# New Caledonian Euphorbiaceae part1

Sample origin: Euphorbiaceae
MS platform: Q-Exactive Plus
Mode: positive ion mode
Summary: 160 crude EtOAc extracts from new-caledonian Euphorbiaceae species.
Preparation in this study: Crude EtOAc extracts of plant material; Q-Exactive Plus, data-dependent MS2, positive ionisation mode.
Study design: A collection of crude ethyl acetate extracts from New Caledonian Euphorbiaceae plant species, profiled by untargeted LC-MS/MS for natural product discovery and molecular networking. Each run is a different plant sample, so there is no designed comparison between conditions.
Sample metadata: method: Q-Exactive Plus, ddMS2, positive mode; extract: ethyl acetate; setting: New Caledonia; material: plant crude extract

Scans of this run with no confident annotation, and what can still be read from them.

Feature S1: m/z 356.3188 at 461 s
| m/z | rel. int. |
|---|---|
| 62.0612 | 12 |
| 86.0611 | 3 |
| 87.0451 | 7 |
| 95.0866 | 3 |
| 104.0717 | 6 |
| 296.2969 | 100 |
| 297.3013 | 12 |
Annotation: Fragments with one fitting formula: 104.0717 C4H10NO2+, 87.0451 C4H7O2+.

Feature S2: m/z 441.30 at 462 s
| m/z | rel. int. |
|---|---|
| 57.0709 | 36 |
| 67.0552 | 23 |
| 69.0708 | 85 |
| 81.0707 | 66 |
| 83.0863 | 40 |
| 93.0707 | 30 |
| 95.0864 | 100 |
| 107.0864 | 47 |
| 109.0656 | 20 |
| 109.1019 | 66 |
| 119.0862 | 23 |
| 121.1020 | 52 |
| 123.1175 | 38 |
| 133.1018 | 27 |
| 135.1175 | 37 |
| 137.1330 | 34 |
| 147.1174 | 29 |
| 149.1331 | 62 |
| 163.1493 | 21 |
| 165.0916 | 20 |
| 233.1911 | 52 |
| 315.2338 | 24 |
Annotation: Fragments with one fitting formula: 163.1493 C12H19+, 149.1331 C11H17+, 147.1174 C11H15+, 137.1330 C10H17+, 135.1175 C10H15+, 133.1018 C10H13+, 123.1175 C9H15+, 121.1020 C9H13+, 119.0862 C9H11+, 109.1019 C8H13+, 109.0656 C7H9O+, 107.0864 C8H11+, 95.0864 C7H11+, 93.0707 C7H9+, 83.0863 C6H11+, 81.0707 C6H9+, 69.0708 C5H9+, 67.0552 C5H7+, 57.0709 C4H9+.

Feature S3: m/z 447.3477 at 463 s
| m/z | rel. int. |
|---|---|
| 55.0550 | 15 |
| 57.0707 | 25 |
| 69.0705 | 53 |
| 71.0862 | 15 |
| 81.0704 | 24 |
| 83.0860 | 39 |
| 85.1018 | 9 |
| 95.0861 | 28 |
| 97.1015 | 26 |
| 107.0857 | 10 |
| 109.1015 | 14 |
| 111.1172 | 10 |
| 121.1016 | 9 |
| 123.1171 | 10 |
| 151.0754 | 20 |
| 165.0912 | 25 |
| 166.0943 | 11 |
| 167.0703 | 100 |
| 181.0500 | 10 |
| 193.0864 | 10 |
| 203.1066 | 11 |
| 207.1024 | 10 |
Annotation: Fragments with one fitting formula: 123.1171 C9H15+, 121.1016 C9H13+, 111.1172 C8H15+, 109.1015 C8H13+, 107.0857 C8H11+, 97.1015 C7H13+, 95.0861 C7H11+, 85.1018 C6H13+, 83.0860 C6H11+, 81.0704 C6H9+, 71.0862 C5H11+, 69.0705 C5H9+, 57.0707 C4H9+, 55.0550 C4H7+.

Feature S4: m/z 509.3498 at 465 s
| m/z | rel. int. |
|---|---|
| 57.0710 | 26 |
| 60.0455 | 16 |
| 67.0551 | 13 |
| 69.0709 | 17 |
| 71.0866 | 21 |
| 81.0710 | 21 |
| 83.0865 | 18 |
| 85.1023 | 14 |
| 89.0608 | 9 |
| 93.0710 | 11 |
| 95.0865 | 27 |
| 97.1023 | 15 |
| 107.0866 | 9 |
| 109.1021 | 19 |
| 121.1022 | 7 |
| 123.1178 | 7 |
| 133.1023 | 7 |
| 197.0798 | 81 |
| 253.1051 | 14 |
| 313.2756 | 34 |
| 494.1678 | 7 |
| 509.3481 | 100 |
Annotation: Fragments with one fitting formula: 133.1023 C10H13+, 123.1178 C9H15+, 121.1022 C9H13+, 109.1021 C8H13+, 107.0866 C8H11+, 97.1023 C7H13+, 95.0865 C7H11+, 93.0710 C7H9+, 89.0608 C4H9O2+, 85.1023 C6H13+, 83.0865 C6H11+, 81.0710 C6H9+, 71.0866 C5H11+, 69.0709 C5H9+, 67.0551 C5H7+, 60.0455 C2H6NO+, 57.0710 C4H9+.

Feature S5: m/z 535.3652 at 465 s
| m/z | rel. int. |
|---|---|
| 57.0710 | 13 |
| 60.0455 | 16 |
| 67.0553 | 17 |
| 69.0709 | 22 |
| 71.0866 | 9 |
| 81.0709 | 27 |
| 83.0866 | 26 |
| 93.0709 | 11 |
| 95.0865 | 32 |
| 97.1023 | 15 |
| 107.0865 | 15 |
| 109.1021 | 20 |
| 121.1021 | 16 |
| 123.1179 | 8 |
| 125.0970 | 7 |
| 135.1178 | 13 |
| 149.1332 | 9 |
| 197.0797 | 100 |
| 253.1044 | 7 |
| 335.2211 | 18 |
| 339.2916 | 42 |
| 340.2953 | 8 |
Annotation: Fragments with one fitting formula: 149.1332 C11H17+, 135.1178 C10H15+, 125.0970 C8H13O+, 123.1179 C9H15+, 121.1021 C9H13+, 109.1021 C8H13+, 107.0865 C8H11+, 97.1023 C7H13+, 95.0865 C7H11+, 93.0709 C7H9+, 83.0866 C6H11+, 81.0709 C6H9+, 71.0866 C5H11+, 69.0709 C5H9+, 67.0553 C5H7+, 60.0455 C2H6NO+, 57.0710 C4H9+.

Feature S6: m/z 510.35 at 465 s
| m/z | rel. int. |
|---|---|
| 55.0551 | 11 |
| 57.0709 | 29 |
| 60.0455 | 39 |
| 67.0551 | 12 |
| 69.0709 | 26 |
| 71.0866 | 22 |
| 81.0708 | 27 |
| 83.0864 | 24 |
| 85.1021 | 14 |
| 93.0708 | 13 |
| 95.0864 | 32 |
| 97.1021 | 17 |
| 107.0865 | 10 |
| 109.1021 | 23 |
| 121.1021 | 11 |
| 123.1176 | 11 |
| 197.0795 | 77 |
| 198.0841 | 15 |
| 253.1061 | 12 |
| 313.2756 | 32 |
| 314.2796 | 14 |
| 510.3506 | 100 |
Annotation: Fragments with one fitting formula: 123.1176 C9H15+, 121.1021 C9H13+, 109.1021 C8H13+, 107.0865 C8H11+, 97.1021 C7H13+, 95.0864 C7H11+, 93.0708 C7H9+, 85.1021 C6H13+, 83.0864 C6H11+, 81.0708 C6H9+, 71.0866 C5H11+, 69.0709 C5H9+, 67.0551 C5H7+, 60.0455 C2H6NO+, 57.0709 C4H9+, 55.0551 C4H7+.

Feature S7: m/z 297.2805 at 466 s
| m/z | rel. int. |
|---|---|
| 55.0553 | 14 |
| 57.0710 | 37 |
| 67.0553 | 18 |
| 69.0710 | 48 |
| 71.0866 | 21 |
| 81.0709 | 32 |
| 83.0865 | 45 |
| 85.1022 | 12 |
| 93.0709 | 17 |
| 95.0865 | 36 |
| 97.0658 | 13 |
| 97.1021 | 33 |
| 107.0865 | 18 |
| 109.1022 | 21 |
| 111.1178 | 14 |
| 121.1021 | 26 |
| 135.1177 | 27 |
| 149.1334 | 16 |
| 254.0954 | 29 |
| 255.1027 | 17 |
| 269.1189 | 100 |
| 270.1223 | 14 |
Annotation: Fragments with one fitting formula: 111.1178 C8H15+, 109.1022 C8H13+, 97.1021 C7H13+, 97.0658 C6H9O+, 95.0865 C7H11+, 93.0709 C7H9+, 85.1022 C6H13+, 83.0865 C6H11+, 81.0709 C6H9+, 71.0866 C5H11+, 69.0710 C5H9+, 67.0553 C5H7+, 55.0553 C4H7+.

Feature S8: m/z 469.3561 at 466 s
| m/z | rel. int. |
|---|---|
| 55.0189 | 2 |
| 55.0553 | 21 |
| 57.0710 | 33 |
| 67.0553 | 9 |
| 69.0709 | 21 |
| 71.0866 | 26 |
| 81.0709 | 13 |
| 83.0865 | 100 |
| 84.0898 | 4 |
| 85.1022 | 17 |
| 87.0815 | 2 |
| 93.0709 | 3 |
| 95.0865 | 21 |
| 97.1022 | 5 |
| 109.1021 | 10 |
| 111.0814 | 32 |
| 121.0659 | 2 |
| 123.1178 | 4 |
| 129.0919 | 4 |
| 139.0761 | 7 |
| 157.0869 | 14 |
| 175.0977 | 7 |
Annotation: Fragments with one fitting formula: 157.0869 C8H13O3+, 111.0814 C7H11O+, 109.1021 C8H13+, 95.0865 C7H11+, 85.1022 C6H13+, 83.0865 C6H11+, 81.0709 C6H9+, 71.0866 C5H11+, 69.0709 C5H9+, 67.0553 C5H7+, 57.0710 C4H9+, 55.0553 C4H7+.

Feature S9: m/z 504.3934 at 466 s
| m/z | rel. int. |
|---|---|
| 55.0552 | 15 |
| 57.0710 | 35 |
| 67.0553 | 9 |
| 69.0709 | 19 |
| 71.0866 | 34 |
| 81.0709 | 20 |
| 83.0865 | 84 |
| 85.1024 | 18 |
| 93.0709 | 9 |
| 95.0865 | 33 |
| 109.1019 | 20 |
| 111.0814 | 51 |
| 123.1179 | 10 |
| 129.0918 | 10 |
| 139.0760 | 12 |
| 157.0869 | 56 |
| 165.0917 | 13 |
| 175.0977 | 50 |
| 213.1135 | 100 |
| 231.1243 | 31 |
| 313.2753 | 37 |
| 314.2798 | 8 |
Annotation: Fragments with one fitting formula: 157.0869 C8H13O3+, 129.0918 C7H13O2+, 123.1179 C9H15+, 111.0814 C7H11O+, 109.1019 C8H13+, 95.0865 C7H11+, 93.0709 C7H9+, 83.0865 C6H11+, 81.0709 C6H9+, 71.0866 C5H11+, 69.0709 C5H9+, 67.0553 C5H7+, 57.0710 C4H9+, 55.0552 C4H7+.

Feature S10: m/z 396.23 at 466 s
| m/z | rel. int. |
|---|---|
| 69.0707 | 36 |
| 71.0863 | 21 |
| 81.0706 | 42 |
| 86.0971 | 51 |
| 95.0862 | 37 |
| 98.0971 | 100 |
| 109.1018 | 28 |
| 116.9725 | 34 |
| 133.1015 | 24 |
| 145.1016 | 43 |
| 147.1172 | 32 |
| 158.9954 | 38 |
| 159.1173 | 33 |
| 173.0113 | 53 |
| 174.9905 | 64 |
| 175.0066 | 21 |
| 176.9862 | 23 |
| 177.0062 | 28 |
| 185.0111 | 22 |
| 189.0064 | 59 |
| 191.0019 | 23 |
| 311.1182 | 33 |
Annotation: Fragments with one fitting formula: 159.1173 C12H15+, 147.1172 C11H15+, 145.1016 C11H13+, 133.1015 C10H13+, 109.1018 C8H13+, 98.0971 C6H12N+, 95.0862 C7H11+, 86.0971 C5H12N+, 81.0706 C6H9+, 71.0863 C5H11+, 69.0707 C5H9+. Possible markers: 86.0971 (leucine or isoleucine immonium).

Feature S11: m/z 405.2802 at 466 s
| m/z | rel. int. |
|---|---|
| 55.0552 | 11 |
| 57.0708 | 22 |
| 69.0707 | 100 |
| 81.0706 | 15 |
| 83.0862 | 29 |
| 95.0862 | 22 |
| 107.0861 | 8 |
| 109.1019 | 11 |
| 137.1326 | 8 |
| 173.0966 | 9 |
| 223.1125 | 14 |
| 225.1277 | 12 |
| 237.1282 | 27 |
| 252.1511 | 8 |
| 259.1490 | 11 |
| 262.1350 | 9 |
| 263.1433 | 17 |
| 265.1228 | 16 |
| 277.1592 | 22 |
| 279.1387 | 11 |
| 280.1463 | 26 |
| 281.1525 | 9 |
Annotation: Fragments with one fitting formula: 137.1326 C10H17+, 109.1019 C8H13+, 107.0861 C8H11+, 95.0862 C7H11+, 83.0862 C6H11+, 81.0706 C6H9+, 69.0707 C5H9+, 57.0708 C4H9+, 55.0552 C4H7+.

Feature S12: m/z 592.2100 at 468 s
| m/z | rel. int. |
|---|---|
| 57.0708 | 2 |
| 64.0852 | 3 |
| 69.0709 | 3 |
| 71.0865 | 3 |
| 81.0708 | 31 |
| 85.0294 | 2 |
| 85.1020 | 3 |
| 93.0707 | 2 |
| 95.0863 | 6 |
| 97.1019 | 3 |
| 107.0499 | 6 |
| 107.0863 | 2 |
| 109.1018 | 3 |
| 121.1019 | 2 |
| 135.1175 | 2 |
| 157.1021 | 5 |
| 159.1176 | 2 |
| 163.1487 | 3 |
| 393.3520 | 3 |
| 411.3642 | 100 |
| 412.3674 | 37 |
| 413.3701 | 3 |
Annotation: Fragments with one fitting formula: 157.1021 C12H13+, 107.0499 C7H7O+, 95.0863 C7H11+, 81.0708 C6H9+.

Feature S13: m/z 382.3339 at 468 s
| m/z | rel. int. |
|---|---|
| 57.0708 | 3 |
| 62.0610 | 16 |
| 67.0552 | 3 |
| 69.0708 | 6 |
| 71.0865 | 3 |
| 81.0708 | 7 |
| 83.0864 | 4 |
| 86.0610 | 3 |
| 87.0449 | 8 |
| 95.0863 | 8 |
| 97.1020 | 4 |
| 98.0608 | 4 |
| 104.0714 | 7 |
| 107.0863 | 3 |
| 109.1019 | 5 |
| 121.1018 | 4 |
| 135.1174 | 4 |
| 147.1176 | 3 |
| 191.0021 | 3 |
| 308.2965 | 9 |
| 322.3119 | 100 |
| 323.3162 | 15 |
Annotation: Fragments with one fitting formula: 109.1019 C8H13+, 104.0714 C4H10NO2+, 95.0863 C7H11+, 87.0449 C4H7O2+, 81.0708 C6H9+, 69.0708 C5H9+, 62.0610 C2H8NO+.

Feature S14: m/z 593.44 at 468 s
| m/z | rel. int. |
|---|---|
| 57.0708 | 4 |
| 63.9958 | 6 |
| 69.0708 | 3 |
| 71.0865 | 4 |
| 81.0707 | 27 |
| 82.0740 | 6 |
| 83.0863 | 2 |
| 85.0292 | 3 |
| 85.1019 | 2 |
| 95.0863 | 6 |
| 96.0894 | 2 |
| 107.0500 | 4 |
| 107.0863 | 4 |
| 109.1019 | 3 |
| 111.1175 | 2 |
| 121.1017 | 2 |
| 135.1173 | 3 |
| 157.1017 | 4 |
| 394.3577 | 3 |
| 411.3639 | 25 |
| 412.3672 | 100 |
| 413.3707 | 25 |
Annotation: Fragments with one fitting formula: 95.0863 C7H11+, 81.0707 C6H9+.

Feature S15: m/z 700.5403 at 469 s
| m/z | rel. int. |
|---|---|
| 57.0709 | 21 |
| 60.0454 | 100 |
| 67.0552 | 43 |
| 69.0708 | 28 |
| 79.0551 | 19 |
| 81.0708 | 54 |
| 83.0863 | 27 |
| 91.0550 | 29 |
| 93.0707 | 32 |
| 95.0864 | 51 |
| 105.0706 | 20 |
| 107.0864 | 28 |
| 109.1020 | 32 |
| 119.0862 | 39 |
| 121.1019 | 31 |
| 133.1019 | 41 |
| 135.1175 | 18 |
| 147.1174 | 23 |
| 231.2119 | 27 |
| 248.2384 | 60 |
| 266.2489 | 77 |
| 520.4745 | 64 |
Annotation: Fragments with one fitting formula: 147.1174 C11H15+, 135.1175 C10H15+, 133.1019 C10H13+, 121.1019 C9H13+, 119.0862 C9H11+, 109.1020 C8H13+, 107.0864 C8H11+, 105.0706 C8H9+, 95.0864 C7H11+, 93.0707 C7H9+, 91.0550 C7H7+, 83.0863 C6H11+, 81.0708 C6H9+, 79.0551 C6H7+, 69.0708 C5H9+, 67.0552 C5H7+, 60.0454 C2H6NO+, 57.0709 C4H9+. Possible markers: 91.0550 (benzyl or tropylium).

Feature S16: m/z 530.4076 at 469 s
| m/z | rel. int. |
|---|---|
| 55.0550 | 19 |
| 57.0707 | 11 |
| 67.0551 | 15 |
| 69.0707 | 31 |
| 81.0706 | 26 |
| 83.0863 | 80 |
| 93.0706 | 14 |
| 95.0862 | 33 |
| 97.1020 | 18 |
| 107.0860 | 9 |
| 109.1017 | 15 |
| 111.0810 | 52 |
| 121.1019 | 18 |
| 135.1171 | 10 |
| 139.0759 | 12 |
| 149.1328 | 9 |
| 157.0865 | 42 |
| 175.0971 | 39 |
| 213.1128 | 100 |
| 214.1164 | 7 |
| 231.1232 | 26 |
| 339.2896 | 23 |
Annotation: Fragments with one fitting formula: 157.0865 C8H13O3+, 149.1328 C11H17+, 135.1171 C10H15+, 121.1019 C9H13+, 111.0810 C7H11O+, 109.1017 C8H13+, 107.0860 C8H11+, 97.1020 C7H13+, 95.0862 C7H11+, 93.0706 C7H9+, 83.0863 C6H11+, 81.0706 C6H9+, 69.0707 C5H9+, 67.0551 C5H7+, 57.0707 C4H9+, 55.0550 C4H7+.

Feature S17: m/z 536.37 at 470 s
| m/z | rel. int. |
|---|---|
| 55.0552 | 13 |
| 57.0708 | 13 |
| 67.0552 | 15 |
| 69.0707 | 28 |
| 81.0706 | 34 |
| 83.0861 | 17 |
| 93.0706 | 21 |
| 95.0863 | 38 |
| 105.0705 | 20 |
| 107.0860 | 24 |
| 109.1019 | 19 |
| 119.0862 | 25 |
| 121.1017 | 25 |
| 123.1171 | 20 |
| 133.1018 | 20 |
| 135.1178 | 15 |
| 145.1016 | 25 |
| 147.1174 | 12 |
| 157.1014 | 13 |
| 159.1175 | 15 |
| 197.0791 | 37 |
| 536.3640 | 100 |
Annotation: Fragments with one fitting formula: 159.1175 C12H15+, 157.1014 C12H13+, 147.1174 C11H15+, 145.1016 C11H13+, 135.1178 C10H15+, 133.1018 C10H13+, 123.1171 C9H15+, 121.1017 C9H13+, 119.0862 C9H11+, 109.1019 C8H13+, 107.0860 C8H11+, 105.0705 C8H9+, 95.0863 C7H11+, 93.0706 C7H9+, 83.0861 C6H11+, 81.0706 C6H9+, 69.0707 C5H9+, 67.0552 C5H7+, 57.0708 C4H9+, 55.0552 C4H7+.

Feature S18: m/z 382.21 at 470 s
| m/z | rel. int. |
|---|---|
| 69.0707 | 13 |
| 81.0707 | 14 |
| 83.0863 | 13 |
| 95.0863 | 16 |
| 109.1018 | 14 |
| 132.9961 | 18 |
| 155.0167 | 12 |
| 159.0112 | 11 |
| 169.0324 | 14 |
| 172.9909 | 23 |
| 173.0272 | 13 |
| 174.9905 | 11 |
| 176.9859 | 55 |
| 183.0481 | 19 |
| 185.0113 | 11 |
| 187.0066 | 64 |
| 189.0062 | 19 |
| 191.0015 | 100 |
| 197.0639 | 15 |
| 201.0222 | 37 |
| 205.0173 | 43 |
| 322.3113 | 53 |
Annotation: Reads as calcium adduct ion (CaC13H34N4O6+).

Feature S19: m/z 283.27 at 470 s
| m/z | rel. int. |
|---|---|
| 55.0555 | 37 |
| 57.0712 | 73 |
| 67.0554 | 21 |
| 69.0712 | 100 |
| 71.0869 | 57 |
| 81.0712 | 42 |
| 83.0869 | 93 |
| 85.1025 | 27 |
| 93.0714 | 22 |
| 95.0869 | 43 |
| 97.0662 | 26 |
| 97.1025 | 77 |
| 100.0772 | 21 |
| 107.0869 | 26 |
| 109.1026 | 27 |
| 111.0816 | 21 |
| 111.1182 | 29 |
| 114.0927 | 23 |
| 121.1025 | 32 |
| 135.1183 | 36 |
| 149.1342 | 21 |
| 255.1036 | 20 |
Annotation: Not annotated.

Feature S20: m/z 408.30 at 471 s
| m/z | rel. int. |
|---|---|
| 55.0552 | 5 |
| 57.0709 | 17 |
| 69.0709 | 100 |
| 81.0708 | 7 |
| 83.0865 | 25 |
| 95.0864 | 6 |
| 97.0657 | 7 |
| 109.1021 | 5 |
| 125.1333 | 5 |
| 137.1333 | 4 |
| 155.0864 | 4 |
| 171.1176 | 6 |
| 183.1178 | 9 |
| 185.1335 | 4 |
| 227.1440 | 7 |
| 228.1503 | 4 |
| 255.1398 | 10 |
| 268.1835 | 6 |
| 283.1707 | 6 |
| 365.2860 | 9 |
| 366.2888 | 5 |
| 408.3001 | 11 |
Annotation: Fragments with one fitting formula: 171.1176 C13H15+, 109.1021 C8H13+, 97.0657 C6H9O+, 95.0864 C7H11+, 83.0865 C6H11+, 81.0708 C6H9+, 69.0709 C5H9+, 57.0709 C4H9+.

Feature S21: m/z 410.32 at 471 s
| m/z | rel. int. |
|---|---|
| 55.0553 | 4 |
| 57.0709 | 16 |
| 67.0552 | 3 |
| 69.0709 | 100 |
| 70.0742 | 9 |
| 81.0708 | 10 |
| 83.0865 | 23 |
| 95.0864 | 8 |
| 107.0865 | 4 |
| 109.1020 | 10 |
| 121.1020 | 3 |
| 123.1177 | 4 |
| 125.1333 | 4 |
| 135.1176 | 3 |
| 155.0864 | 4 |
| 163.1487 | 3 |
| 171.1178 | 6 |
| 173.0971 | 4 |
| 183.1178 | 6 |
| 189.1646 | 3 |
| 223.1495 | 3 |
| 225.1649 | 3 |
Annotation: Fragments with one fitting formula: 171.1178 C13H15+, 109.1020 C8H13+, 95.0864 C7H11+, 83.0865 C6H11+, 81.0708 C6H9+, 69.0709 C5H9+, 57.0709 C4H9+.

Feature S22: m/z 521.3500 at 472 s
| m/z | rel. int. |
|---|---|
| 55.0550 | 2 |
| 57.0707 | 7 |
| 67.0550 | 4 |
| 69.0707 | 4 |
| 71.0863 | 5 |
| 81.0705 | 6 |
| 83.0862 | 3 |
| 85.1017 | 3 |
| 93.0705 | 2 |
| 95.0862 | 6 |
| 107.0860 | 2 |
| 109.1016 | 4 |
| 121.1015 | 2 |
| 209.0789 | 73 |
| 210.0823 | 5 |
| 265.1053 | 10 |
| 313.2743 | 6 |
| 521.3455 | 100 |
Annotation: Fragments with one fitting formula: 109.1016 C8H13+, 95.0862 C7H11+, 81.0705 C6H9+, 71.0863 C5H11+, 69.0707 C5H9+, 67.0550 C5H7+, 57.0707 C4H9+.
